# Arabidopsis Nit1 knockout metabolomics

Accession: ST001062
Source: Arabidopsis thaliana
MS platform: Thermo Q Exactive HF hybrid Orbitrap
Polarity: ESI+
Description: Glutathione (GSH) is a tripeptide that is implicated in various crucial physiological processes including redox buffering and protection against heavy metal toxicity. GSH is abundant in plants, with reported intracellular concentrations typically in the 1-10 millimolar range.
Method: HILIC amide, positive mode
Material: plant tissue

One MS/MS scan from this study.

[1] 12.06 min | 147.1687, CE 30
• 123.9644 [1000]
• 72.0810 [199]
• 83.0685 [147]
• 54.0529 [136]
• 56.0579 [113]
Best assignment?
The ion is C7H20N3+. What was isolated is the M+1 isotope of that ion. The spectrum may be mixed.
